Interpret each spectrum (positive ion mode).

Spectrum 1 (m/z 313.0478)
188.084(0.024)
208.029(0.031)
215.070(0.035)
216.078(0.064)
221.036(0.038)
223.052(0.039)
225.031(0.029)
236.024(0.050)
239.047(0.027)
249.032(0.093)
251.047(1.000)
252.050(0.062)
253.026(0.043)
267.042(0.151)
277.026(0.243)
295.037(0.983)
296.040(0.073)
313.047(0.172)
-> Ion C14H14ClO6+, likely [M+H]+ of C14H13ClO6; structure open. Confidence 0.86. Elutes at 218 s.
Peaks: 249.032 C13H10ClO3+; 251.047 C13H12ClO3+; 253.026 C12H10ClO4+; 267.042 C13H12ClO4+; 277.026 C14H10ClO4+; 295.037 C14H12ClO5+; 313.047 C14H14ClO6+ (precursor)

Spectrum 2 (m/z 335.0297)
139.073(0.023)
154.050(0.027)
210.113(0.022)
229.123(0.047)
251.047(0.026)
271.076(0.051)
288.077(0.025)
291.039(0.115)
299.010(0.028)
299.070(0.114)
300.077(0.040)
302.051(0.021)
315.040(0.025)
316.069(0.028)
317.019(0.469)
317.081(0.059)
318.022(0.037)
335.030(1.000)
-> Ion C14H13ClNaO6+, likely [M+Na]+ of C14H13ClO6; structure open. This ion alone may not settle the call. Confidence 0.81. Elutes at 218 s.
Peaks: 251.047 C13H12ClO3+; 291.039 C13H13ClNaO4+; 317.019 C14H11ClNaO5+; 335.030 C14H13ClNaO6+ (precursor)

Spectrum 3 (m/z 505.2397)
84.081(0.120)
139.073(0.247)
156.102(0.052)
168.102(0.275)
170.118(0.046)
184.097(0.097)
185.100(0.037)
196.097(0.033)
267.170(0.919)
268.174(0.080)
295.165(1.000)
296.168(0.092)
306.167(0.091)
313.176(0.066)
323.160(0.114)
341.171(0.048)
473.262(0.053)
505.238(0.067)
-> Fragments with one fitting formula: 156.102 C8H14NO2+, 84.081 C5H10N+. Elutes at 219 s.

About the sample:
Species: Alternaria
Instrument: Q Exactive
Extract: ethyl acetate
Time: 3 weeks
Material: fungal culture extract
Method: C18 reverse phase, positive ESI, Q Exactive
Project: Chemical and Genetic Fungal Diversity
Repository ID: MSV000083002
